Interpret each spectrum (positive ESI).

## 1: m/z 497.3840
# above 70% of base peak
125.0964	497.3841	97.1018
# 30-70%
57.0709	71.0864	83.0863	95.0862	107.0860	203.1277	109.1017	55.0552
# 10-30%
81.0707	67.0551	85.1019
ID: Best ion formula, uncertain: C29H53O6+. This scan alone may not settle the call. Confidence 0.79. Retention 636 s.
Fragment ions: 497.3841 precursor | 203.1277 C10H19O4+ | 125.0964 C8H13O+ | 109.1017 C8H13+ | 107.0860 C8H11+ | 97.1018 C7H13+ | 95.0862 C7H11+ | 85.1019 C6H13+ | 83.0863 C6H11+ | 81.0707 C6H9+ | 71.0864 C5H11+ | 67.0551 C5H7+ | 57.0709 C4H9+ | 55.0552 C4H7+

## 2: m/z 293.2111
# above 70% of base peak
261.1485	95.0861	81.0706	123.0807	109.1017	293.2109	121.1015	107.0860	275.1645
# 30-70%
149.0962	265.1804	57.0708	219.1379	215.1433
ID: Best ion formula, uncertain: C18H29O3+. Confidence 0.80. Retention 640 s.
Fragment ions: 293.2109 precursor | 265.1804 C16H25O3+ (C2H4 lost) | 219.1379 C14H19O2+ (C4H10O lost) | 215.1433 C15H19O+ (C3H10O2 lost) | 149.0962 C10H13O+ (C8H16O2 lost) | 109.1017 C8H13+ (C10H16O3 lost) | 107.0860 C8H11+ (C10H18O3 lost) | 95.0861 C7H11+ (C11H18O3 lost) | 81.0706 C6H9+ | 57.0708 C4H9+

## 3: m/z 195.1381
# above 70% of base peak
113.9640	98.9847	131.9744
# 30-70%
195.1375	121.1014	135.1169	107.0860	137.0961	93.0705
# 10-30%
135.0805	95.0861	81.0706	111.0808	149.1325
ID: The ion is C12H19O2+. Possibly formed in the source. Confidence 1.00. Retention 640 s.
Fragment ions: 195.1375 precursor | 149.1325 C11H17+ (CH2O2 lost) | 137.0961 C9H13O+ (C3H6O lost) | 135.1169 C10H15+ (C2H4O2 lost) | 135.0805 C9H11O+ (C3H8O lost) | 111.0808 C7H11O+ (C5H8O lost) | 107.0860 C8H11+ (C4H8O2 lost) | 95.0861 C7H11+ (C5H8O2 lost) | 93.0705 C7H9+ (C5H10O2 lost) | 81.0706 C6H9+ (C6H10O2 lost)

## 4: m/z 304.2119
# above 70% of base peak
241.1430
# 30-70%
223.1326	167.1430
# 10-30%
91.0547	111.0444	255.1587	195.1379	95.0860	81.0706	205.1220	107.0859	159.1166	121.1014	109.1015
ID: Likely formula C15H26O5 ([M+NH4]+, ion C15H30NO5+). Confidence 0.94. Retention 642 s.
Fragment ions: 223.1326 C13H19O3+ (C2H11NO2 lost) | 205.1220 C13H17O2+ (C2H13NO3 lost) | 195.1379 C12H19O2+ (C3H11NO3 lost) | 167.1430 C11H19O+ (C4H11NO4 lost) | 159.1166 C12H15+ (C3H15NO5 lost) | 111.0444 C6H7O2+ (C9H23NO3 lost) | 109.1015 C8H13+ (C7H17NO5 lost) | 107.0859 C8H11+ (C7H19NO5 lost) | 95.0860 C7H11+ | 91.0547 C7H7+ | 81.0706 C6H9+

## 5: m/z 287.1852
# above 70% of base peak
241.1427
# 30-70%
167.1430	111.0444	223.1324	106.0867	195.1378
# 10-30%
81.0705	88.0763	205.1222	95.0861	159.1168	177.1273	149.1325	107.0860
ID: Likely formula C15H26O5 ([M+H]+, ion C15H27O5+). Confidence 0.96. Retention 643 s.
Fragment ions: 205.1222 C13H17O2+ (C2H10O3 lost) | 195.1378 C12H19O2+ (C3H8O3 lost) | 177.1273 C12H17O+ (C3H10O4 lost) | 167.1430 C11H19O+ (C4H8O4 lost) | 159.1168 C12H15+ (C3H12O5 lost) | 149.1325 C11H17+ (C4H10O5 lost) | 111.0444 C6H7O2+ (C9H20O3 lost) | 107.0860 C8H11+ (C7H16O5 lost) | 95.0861 C7H11+ (C8H16O5 lost) | 81.0705 C6H9+

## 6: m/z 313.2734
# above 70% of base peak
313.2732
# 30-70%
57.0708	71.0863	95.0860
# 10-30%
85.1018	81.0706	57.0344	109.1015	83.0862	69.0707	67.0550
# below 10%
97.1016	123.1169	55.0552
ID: Tentatively the lipid MG 16:0 (C19H38O4, [M+H-H2O]+). Confidence 0.70. Retention 643 s.
Fragment ions: 313.2732 precursor | 123.1169 C9H15+ (C10H22O3 lost) | 109.1015 C8H13+ | 97.1016 C7H13+ | 95.0860 C7H11+ | 85.1018 C6H13+ | 83.0862 C6H11+ | 81.0706 C6H9+ | 71.0863 C5H11+ | 69.0707 C5H9+ | 67.0550 C5H7+ | 57.0708 C4H9+ | 57.0344 C3H5O+ | 55.0552 C4H7+

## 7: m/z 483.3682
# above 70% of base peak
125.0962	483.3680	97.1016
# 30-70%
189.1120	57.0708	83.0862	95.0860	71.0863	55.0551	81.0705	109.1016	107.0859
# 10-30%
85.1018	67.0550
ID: Ranked ion formulas (unconfirmed): C28H51O6+ 0.82. If right, neutral C28H50O6, [M+H]+. Under C28H51O6+: main product ions: 189.1120 C9H17O4+, 125.0962 C8H13O+, 109.1016 C8H13+, 107.0859 C8H11+, 97.1016 C7H13+, 95.0860 C7H11+, 85.1018 C6H13+, 83.0862 C6H11+, 81.0705 C6H9+, 71.0863 C5H11+, 67.0550 C5H7+, 57.0708 C4H9+, 55.0551 C4H7+. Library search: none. Retention 644 s.

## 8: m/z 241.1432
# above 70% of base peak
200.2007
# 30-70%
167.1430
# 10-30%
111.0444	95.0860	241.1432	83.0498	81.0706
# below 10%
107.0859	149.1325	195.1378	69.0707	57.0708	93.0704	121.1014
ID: Best ion formula, uncertain: C13H21O4+. Possibly formed in the source. Retention 644 s.

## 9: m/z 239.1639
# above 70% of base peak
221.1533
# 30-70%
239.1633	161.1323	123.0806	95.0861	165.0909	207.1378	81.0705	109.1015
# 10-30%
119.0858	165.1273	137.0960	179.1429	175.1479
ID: Neutral losses: H2O to 221.1533, CH4O to 207.1378, C2H4O2 to 179.1429, CH2O2 + H2O to 175.1479. Fragments with one fitting formula: 161.1323 C12H17+, 119.0858 C9H11+, 109.1015 C8H13+, 95.0861 C7H11+, 81.0705 C6H9+. No formula scored well. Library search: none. Retention 645 s.

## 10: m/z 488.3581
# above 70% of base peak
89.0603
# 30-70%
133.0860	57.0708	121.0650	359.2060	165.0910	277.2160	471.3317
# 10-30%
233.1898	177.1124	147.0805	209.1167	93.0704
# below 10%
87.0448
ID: [M+NH4]+ of C26H46O7; a weak lead is CC(C)(C)CC(C)(C)c1ccc(OCCOCCOCCOCCOCCOCCO)cc1 or something close to it. Confidence 0.52. Retention 645 s.
Chance of each structure for C26H46O7 [M+NH4]+: CC(C)(C)CC(C)(C)c1ccc(OCCOCCOCCOCCOCCOCCO)cc1 (0.41) | other (0.59)
Fragment ions: 471.3317 C26H47O7+ (NH3 lost) | 233.1898 C16H25O+ | 165.0910 C10H13O2+ | 147.0805 C10H11O+ | 121.0650 C8H9O+ | 93.0704 C7H9+ | 87.0448 C4H7O2+ | 57.0708 C4H9+

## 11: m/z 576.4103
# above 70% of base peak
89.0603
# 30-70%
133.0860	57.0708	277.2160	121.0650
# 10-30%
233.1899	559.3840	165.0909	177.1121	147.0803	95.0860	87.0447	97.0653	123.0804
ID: [M+NH4]+ of C30H54O9; best candidate, uncertain: Anapoe-X-114, CC(C)(C)CC(C)(C)c1ccc(OCCOCCOCCOCCOCCOCCOCCOCCO)cc1. Confidence 0.51. Retention 645 s.
Chance of each structure for C30H54O9 [M+NH4]+: Anapoe-X-114, CC(C)(C)CC(C)(C)c1ccc(OCCOCCOCCOCCOCCOCCOCCOCCO)cc1 (0.51) | CCCCCCCCc1ccc(OCCOCCOCCOCCOCCOCCOCCOCCO)cc1 (0.11) | other (0.38)
Fragment ions: 559.3840 C30H55O9+ (NH3 lost) | 277.2160 C18H29O2+ | 233.1899 C16H25O+ | 177.1121 C8H17O4+ | 165.0909 C10H13O2+ | 147.0803 C10H11O+ | 121.0650 C8H9O+ | 97.0653 C6H9O+ | 95.0860 C7H11+ | 89.0603 C4H9O2+ | 87.0447 C4H7O2+ | 57.0708 C4H9+

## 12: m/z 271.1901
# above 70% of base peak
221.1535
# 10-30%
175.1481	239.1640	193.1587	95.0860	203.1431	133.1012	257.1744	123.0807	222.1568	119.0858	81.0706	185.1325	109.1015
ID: Tentatively the lipid FA 14:2;O2 methyl ester (C15H26O4, [M+H]+). Confidence 0.52. Retention 645 s.
Fragment ions: 239.1640 C14H23O3+ (CH4O lost) | 221.1535 C14H21O2+ (CH6O2 lost) | 203.1431 C14H19O+ (CH8O3 lost) | 193.1587 C13H21O+ (C2H6O3 lost) | 185.1325 C14H17+ (CH10O4 lost) | 175.1481 C13H19+ (C2H8O4 lost) | 119.0858 C9H11+ (C6H16O4 lost) | 109.1015 C8H13+ (C7H14O4 lost) | 95.0860 C7H11+ (C8H16O4 lost) | 81.0706 C6H9+ (C9H18O4 lost)

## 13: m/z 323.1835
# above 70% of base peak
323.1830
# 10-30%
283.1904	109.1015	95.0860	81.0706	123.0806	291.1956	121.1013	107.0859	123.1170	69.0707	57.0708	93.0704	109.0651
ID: Likely formula C16H28O5 ([M+Na]+, ion C16H28NaO5+). This ion alone may not settle the call. Confidence 0.83. Retention 645 s.
Fragment ions: 323.1830 precursor | 283.1904 C16H27O4+ (HNaO lost) | 123.1170 C9H15+ | 109.1015 C8H13+ | 109.0651 C7H9O+ | 107.0859 C8H11+ | 95.0860 C7H11+ | 93.0704 C7H9+ | 81.0706 C6H9+ | 69.0707 C5H9+ | 57.0708 C4H9+

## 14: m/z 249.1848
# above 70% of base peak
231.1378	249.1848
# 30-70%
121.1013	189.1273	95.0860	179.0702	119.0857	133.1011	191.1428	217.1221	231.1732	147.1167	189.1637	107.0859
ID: The ion is C16H25O2+. Confidence 1.00. Retention 646 s.
Fragment ions: 249.1848 precursor | 191.1428 C13H19O+ (C3H6O lost) | 189.1637 C14H21+ (C2H4O2 lost) | 189.1273 C13H17O+ (C3H8O lost) | 147.1167 C11H15+ (C5H10O2 lost) | 119.0857 C9H11+ (C7H14O2 lost) | 107.0859 C8H11+ (C8H14O2 lost) | 95.0860 C7H11+ (C9H14O2 lost)

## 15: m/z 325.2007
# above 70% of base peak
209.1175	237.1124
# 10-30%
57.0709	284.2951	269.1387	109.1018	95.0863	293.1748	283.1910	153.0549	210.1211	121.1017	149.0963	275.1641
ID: Likely formula C18H28O5 ([M+H]+, ion C18H29O5+). Confidence 0.75. Retention 646 s.
Fragment ions: 293.1748 C17H25O4+ (CH4O lost) | 283.1910 C16H27O4+ (C2H2O lost) | 275.1641 C17H23O3+ (CH6O2 lost) | 269.1387 C14H21O5+ (C4H8 lost) | 237.1124 C13H17O4+ (C5H12O lost) | 209.1175 C12H17O3+ (C6H12O2 lost) | 153.0549 C8H9O3+ (C10H20O2 lost) | 149.0963 C10H13O+ (C8H16O4 lost) | 109.1018 C8H13+ | 95.0863 C7H11+ | 57.0709 C4H9+

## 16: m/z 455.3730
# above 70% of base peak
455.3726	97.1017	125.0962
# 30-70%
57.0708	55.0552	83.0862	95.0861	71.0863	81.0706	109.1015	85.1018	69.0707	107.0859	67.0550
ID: Best ion formula, uncertain: C27H51O5+. Class: Glycerolipids. Confidence 0.88. Retention 648 s.
Fragment ions: 455.3726 precursor | 125.0962 C8H13O+ | 109.1015 C8H13+ | 107.0859 C8H11+ | 97.1017 C7H13+ | 95.0861 C7H11+ | 85.1018 C6H13+ | 83.0862 C6H11+ | 81.0706 C6H9+ | 71.0863 C5H11+ | 69.0707 C5H9+ | 67.0550 C5H7+ | 57.0708 C4H9+ | 55.0552 C4H7+

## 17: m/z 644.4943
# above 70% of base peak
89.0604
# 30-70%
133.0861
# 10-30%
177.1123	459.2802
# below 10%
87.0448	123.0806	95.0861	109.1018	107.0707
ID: Likely formula C32H66O11 ([M+NH4]+, ion C32H70NO11+). Class: Organooxygen compounds. Confidence 0.86. Retention 652 s.
Chance of each structure for C32H66O11 [M+NH4]+: CCCCCCCCCCCCOCCOCCOCCOCCOCCOCCOCCOCCOCCOCCO (0.37) | CC(C)CC(C)CC(CC(C)C)OCCOCCOCCOCCOCCOCCOCCOCCOCCOCCO (0.06) | CCCCCCCCCCC(C)OCCOCCOCCOCCOCCOCCOCCOCCOCCOCCO (in silico) (0.04) | other (0.53)
Fragment ions: 459.2802 C20H43O11+ (C12H27N lost) | 177.1123 C8H17O4+ | 109.1018 C8H13+ | 107.0707 C4H11O3+ | 95.0861 C7H11+ | 89.0604 C4H9O2+ | 87.0448 C4H7O2+

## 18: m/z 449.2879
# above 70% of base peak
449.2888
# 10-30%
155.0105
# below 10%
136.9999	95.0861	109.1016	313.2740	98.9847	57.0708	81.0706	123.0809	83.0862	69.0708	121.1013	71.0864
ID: Best ion formula, uncertain: C24H42NaO6+. This ion alone may not settle the call. Confidence 0.72. Retention 652 s.
Fragment ions: 449.2888 precursor | 313.2740 C19H37O3+ (C5H5NaO3 lost) | 109.1016 C8H13+ | 95.0861 C7H11+ | 83.0862 C6H11+ | 81.0706 C6H9+ | 71.0864 C5H11+ | 69.0708 C5H9+ | 57.0708 C4H9+

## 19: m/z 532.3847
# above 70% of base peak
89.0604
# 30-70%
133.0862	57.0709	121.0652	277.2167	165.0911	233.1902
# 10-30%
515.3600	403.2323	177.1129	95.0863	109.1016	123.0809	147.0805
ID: Likely CC(C)(C)CC(C)(C)c1ccc(OCCOCCOCCOCCOCCOCCOCCO)cc1 (C28H50O8, [M+NH4]+). Class: Benzene and substituted derivatives. Confidence 0.73. Retention 653 s.
Chance of each structure for C28H50O8 [M+NH4]+: CC(C)(C)CC(C)(C)c1ccc(OCCOCCOCCOCCOCCOCCOCCO)cc1 (0.73) | other (0.27)
Fragment ions: 515.3600 C28H51O8+ (NH3 lost) | 403.2323 C20H35O8+ from *c1ccc(OCCOCCOCCOCCOCCOCCOCCO)cc1 | 277.2167 C18H29O2+ from *CCOCCOc1ccc(C(C)(C)CC(C)(C)C)cc1 | 233.1902 C16H25O+ from *CCOc1ccc(C(C)(C)CC(C)(C)C)cc1 | 165.0911 C10H13O2+ | 147.0805 C10H11O+ | 121.0652 C8H9O+ | 109.1016 C8H13+ | 95.0863 C7H11+ | 57.0709 C4H9+ from *C(C)(C)C

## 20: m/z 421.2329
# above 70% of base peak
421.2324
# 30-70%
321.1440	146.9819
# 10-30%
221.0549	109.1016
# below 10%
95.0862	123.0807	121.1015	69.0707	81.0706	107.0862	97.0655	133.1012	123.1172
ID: [M+Na]+ of C18H39O7P; best candidate, uncertain: Tri(butoxyethyl)phosphate, CCCCOCCOP(=O)(OCCOCCCC)OCCOCCCC. Confidence 0.62. Retention 653 s.
Chance of each structure for C18H39O7P [M+Na]+: Tri(butoxyethyl)phosphate, CCCCOCCOP(=O)(OCCOCCCC)OCCOCCCC (0.65) | other (0.35)
Fragment ions: 421.2324 precursor | 321.1440 C12H27NaO6P+ (C6H12O lost) | 221.0549 C6H15NaO5P+ | 146.9819 C2H5NaO4P+ | 123.1172 C9H15+ | 109.1016 C8H13+ | 107.0862 C8H11+ | 97.0655 C6H9O+ | 95.0862 C7H11+ | 81.0706 C6H9+ | 69.0707 C5H9+

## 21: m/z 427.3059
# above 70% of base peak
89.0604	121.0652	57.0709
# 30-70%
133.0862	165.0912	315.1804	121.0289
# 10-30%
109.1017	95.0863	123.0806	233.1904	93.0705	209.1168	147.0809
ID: Fragments with one fitting formula: 121.0652 C8H9O+, 109.1017 C8H13+, 95.0863 C7H11+, 93.0705 C7H9+, 89.0604 C4H9O2+. No formula scored well. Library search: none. Retention 653 s.

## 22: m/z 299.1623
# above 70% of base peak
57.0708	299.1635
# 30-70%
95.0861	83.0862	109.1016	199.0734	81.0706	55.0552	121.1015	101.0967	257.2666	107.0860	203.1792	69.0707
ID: Best ion formula, uncertain: C12H28O6P+. Possibly formed in the source. Confidence 0.84. Retention 653 s.
Fragment ions: 299.1635 precursor | 199.0734 C6H16O5P+ (C6H12O lost) | 109.1016 C8H13+ (C4H15O6P lost) | 107.0860 C8H11+ (C4H17O6P lost) | 101.0967 C6H13O+ (C6H15O5P lost) | 95.0861 C7H11+ | 83.0862 C6H11+ | 81.0706 C6H9+ | 69.0707 C5H9+ | 57.0708 C4H9+ | 55.0552 C4H7+

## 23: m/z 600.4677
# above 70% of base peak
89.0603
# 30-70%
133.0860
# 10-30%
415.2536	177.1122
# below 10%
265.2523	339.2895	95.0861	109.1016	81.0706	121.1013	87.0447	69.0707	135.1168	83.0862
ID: [M+NH4]+ of C30H62O10; probably Polidocanol, CCCCCCCCCCCCOCCOCCOCCOCCOCCOCCOCCOCCOCCO or a near isomer. Class: Organooxygen compounds. Confidence 0.81. Retention 654 s.
Chance of each structure for C30H62O10 [M+NH4]+: Polidocanol, CCCCCCCCCCCCOCCOCCOCCOCCOCCOCCOCCOCCOCCO (0.81) | other (0.19)
Fragment ions: 415.2536 C18H39O10+ (C12H27N lost) | 265.2523 C18H33O+ | 177.1122 C8H17O4+ | 135.1168 C10H15+ | 109.1016 C8H13+ | 95.0861 C7H11+ | 89.0603 C4H9O2+ | 87.0447 C4H7O2+ | 83.0862 C6H11+ | 81.0706 C6H9+ | 69.0707 C5H9+

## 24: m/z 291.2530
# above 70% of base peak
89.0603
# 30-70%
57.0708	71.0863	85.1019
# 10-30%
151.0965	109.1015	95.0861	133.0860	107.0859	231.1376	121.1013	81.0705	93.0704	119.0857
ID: [M+H]+ of C16H34O4; a weak lead is 2-[2-(2-decoxyethoxy)ethoxy]ethanol, CCCCCCCCCCOCCOCCOCCO or something close to it. Class: Organooxygen compounds. Confidence 0.62. Retention 655 s.
Chance of each structure for C16H34O4 [M+H]+: 2-[2-(2-decoxyethoxy)ethoxy]ethanol, CCCCCCCCCCOCCOCCOCCO (0.62) | 2-[2-(2-decan-2-yloxyethoxy)ethoxy]ethanol, CCCCCCCCC(C)OCCOCCOCCO (0.07) | other (0.31)
Fragment ions: 151.0965 C6H15O4+ (C10H20 lost) | 119.0857 C9H11+ (C7H24O4 lost) | 109.1015 C8H13+ (C8H22O4 lost) | 107.0859 C8H11+ (C8H24O4 lost) | 95.0861 C7H11+ (C9H24O4 lost) | 93.0704 C7H9+ (C9H26O4 lost) | 85.1019 C6H13+ | 81.0705 C6H9+ | 71.0863 C5H11+ | 57.0708 C4H9+

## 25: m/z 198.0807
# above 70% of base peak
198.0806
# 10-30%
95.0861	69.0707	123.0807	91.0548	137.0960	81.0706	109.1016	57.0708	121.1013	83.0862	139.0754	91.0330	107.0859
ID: Likely formula C7H11N5S ([M+H]+, ion C7H12N5S+). Retention 656 s.

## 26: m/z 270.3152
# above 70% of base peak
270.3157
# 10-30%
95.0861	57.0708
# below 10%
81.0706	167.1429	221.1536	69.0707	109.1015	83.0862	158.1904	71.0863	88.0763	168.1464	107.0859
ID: Best ion formula, uncertain: C18H40N+. Retention 656 s.

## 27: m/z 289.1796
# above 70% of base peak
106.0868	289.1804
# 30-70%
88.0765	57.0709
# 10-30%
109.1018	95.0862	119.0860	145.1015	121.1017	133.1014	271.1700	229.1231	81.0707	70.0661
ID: Neutral losses: H2O to 271.1700. Fragments with one fitting formula: 145.1015 C11H13+, 119.0860 C9H11+, 109.1018 C8H13+, 95.0862 C7H11+, 88.0765 C4H10NO+, 81.0707 C6H9+. No formula scored well. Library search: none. Retention 656 s.

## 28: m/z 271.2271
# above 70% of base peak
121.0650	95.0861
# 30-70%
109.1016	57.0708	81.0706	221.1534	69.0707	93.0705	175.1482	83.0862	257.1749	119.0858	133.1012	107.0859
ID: Best ion formula, uncertain: C16H31O3+. Confidence 0.84. Retention 658 s.
Fragment ions: 175.1482 C13H19+ (C3H12O3 lost) | 121.0650 C8H9O+ (C8H22O2 lost) | 119.0858 C9H11+ (C7H20O3 lost) | 109.1016 C8H13+ (C8H18O3 lost) | 107.0859 C8H11+ (C8H20O3 lost) | 95.0861 C7H11+ (C9H20O3 lost) | 93.0705 C7H9+ (C9H22O3 lost) | 83.0862 C6H11+ (C10H20O3 lost) | 81.0706 C6H9+ (C10H22O3 lost) | 69.0707 C5H9+ | 57.0708 C4H9+

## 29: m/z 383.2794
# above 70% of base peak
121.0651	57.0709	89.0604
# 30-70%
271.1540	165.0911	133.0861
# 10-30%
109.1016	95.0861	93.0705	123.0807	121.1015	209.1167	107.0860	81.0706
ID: [M+H]+ of C22H38O5; a weak lead is Triton X-45(n=4), CC(C)(C)CC(C)(C)c1ccc(OCCOCCOCCOCCO)cc1 or something close to it. Confidence 0.51. Retention 659 s.
Chance of each structure for C22H38O5 [M+H]+: Triton X-45(n=4), CC(C)(C)CC(C)(C)c1ccc(OCCOCCOCCOCCO)cc1 (0.29) | other (0.71)
Fragment ions: 271.1540 C14H23O5+ (C8H16 lost) | 165.0911 C10H13O2+ | 121.0651 C8H9O+ | 109.1016 C8H13+ | 107.0860 C8H11+ | 95.0861 C7H11+ | 93.0705 C7H9+ | 81.0706 C6H9+ | 57.0709 C4H9+

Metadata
Listed for the study as a whole: Synechococcus, environmental samples
Acquired on: Q Exactive
Method: Pos mode, MS2
Study: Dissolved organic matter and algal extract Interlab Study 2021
